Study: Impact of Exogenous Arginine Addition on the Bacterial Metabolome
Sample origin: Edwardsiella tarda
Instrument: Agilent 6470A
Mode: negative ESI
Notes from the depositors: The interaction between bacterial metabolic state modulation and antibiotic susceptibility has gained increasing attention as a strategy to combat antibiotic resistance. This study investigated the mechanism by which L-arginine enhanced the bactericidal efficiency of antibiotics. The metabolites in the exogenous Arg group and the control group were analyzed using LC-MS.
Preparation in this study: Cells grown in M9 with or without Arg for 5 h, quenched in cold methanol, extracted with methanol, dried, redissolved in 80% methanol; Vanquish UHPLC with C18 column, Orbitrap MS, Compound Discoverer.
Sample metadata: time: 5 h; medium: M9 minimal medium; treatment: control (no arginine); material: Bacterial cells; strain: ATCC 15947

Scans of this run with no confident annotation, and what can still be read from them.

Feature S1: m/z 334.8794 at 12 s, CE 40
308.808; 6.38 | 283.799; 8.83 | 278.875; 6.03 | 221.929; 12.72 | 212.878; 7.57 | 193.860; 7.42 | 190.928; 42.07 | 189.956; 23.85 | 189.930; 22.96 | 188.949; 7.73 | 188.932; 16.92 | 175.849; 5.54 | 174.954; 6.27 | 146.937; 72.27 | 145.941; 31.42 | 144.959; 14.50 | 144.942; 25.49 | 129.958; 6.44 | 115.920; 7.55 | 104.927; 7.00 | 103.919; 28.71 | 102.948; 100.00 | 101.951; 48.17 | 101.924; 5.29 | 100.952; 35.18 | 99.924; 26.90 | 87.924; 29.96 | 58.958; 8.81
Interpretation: Reads as inorganic or metal-containing ion. (p = 0.80) The spectrum may be mixed.

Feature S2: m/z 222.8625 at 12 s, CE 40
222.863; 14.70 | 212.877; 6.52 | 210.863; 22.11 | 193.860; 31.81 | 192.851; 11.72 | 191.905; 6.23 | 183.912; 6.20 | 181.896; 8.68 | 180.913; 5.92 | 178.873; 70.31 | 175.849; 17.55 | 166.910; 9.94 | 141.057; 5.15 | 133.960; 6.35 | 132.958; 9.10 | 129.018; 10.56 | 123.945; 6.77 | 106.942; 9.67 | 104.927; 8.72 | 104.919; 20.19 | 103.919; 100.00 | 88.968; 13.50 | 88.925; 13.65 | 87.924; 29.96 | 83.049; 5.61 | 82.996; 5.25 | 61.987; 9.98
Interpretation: Reads as inorganic or metal-containing ion. (p = 0.80) The spectrum may be mixed.

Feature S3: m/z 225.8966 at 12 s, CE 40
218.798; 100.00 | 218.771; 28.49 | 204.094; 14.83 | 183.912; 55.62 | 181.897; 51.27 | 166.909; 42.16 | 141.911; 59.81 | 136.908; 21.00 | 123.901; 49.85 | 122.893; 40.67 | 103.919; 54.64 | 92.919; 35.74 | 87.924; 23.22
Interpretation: Reads as inorganic or metal-containing ion. (p = 0.80) The spectrum may be mixed.
